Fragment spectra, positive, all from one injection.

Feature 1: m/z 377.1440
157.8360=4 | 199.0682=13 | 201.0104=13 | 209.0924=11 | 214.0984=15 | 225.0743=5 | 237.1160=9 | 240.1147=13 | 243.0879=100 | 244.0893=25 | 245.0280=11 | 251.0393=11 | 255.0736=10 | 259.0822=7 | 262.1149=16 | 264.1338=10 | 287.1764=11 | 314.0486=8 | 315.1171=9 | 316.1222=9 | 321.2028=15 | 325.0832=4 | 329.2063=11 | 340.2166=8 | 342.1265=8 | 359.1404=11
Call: [M+H]+ of C17H20N4O6; best candidate, uncertain: Riboflavin, Cc1cc2nc3c(=O)[nH]c(=O)nc-3n(CC(O)C(O)C(O)CO)c2cc1C. Likely class: Pteridines and derivatives. (p = 0.62). Elutes at 2.8 min.
Candidates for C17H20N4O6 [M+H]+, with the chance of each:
62% Riboflavin, Cc1cc2nc3c(=O)[nH]c(=O)nc-3n(CC(O)C(O)C(O)CO)c2cc1C
4% Cc1ccc2c(nc3c(=O)[nH]c(=O)nc-3n2CC(O)C(O)C(O)CO)c1C
34% something else

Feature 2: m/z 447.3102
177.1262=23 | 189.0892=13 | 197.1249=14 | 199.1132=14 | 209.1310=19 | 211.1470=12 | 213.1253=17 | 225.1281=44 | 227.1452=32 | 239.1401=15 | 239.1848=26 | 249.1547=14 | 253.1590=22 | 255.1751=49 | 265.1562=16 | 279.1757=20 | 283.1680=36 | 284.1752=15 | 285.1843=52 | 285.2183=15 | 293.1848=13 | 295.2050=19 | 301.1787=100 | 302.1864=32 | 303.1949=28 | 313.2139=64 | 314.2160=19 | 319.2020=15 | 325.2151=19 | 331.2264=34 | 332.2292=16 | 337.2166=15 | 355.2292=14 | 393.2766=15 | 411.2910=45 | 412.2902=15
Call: The ion is C27H43O5+. Elutes at 3.8 min.

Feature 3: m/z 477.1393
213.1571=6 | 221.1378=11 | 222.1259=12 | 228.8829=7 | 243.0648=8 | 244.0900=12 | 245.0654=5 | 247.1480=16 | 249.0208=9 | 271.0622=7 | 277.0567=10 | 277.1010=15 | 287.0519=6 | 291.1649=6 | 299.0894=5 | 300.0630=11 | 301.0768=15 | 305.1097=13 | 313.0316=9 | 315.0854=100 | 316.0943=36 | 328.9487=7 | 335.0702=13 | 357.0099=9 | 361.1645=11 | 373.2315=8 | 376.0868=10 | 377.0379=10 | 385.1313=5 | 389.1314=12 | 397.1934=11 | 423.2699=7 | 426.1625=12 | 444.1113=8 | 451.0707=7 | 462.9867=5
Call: Tentatively cirsimarin, COc1cc2oc(-c3ccc(OC4OC(CO)C(O)C(O)C4O)cc3)cc(=O)c2c(O)c1OC or a related isomer (C23H24O11, [M+H]+). Likely class: Flavonoids. (p = 0.57). Elutes at 3.8 min.

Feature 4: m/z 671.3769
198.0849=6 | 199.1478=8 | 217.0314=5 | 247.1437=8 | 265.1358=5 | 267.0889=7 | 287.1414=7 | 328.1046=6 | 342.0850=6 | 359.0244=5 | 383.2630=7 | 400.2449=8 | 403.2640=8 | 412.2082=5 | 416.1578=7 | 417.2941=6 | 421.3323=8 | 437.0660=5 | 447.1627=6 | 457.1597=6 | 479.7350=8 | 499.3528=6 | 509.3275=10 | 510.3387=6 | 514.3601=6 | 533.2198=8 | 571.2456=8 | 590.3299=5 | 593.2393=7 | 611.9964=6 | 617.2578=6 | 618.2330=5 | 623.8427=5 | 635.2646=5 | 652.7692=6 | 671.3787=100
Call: The ion is C36H56NaO10+. Another ion of the same compound would help confirm this. Elutes at 4.8 min.

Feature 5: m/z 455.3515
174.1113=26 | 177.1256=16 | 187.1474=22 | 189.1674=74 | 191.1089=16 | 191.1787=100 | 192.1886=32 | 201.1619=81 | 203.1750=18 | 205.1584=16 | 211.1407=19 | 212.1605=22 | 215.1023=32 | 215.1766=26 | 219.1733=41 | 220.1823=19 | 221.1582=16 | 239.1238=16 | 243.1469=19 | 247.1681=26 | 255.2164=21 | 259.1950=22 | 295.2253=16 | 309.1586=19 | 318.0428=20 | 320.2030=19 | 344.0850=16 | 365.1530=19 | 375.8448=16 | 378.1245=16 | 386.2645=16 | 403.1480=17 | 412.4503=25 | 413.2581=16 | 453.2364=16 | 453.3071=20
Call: The ion is C30H47O3+. Some main peaks are unassigned, so the spectrum may be mixed. Elutes at 4.8 min.

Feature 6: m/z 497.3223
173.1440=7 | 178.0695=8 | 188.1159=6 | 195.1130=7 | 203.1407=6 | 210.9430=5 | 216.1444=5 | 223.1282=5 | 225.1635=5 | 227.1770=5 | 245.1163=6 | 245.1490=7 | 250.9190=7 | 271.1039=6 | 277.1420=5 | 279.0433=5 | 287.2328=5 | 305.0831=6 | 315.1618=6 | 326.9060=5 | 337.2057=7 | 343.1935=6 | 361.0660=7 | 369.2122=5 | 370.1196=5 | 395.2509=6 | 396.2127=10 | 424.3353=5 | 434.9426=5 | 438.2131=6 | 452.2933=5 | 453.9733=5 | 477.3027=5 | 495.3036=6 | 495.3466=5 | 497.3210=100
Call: Tentative composition C29H46NaO5+. Another ion of the same compound would help confirm this. Elutes at 5.3 min.

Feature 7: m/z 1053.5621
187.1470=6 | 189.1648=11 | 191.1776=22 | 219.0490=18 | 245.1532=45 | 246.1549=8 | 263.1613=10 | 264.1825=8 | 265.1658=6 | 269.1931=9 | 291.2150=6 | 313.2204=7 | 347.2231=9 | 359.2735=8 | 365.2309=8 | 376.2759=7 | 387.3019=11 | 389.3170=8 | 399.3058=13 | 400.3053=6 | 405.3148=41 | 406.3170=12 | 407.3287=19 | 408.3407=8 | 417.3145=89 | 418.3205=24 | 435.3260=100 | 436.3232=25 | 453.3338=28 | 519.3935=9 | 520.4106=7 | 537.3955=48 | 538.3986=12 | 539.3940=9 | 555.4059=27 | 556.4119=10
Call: Tentative composition C54H85O20+. (p = 0.90). Elutes at 6.0 min.

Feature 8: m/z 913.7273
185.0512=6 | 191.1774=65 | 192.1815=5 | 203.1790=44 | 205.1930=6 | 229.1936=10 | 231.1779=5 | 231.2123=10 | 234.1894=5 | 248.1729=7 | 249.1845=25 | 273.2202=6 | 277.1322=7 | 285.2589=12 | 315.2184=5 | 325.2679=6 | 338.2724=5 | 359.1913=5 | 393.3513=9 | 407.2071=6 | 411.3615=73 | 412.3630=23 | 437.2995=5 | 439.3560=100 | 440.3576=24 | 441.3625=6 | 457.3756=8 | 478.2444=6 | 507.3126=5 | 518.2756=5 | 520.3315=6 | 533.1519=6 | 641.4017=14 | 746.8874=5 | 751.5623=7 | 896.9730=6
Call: Tentative composition C60H97O6+. Another ion of the same compound would help confirm this. (p = 0.62). Elutes at 6.3 min.

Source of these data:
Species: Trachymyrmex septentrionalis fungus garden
MS platform: maXis
Study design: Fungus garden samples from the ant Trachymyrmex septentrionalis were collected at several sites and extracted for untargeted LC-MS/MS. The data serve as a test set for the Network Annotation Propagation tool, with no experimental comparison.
Method: C18 reversed phase, ESI, maXis Q-TOF
Material: fungus garden
Extract: dichloromethane/methanol
Title: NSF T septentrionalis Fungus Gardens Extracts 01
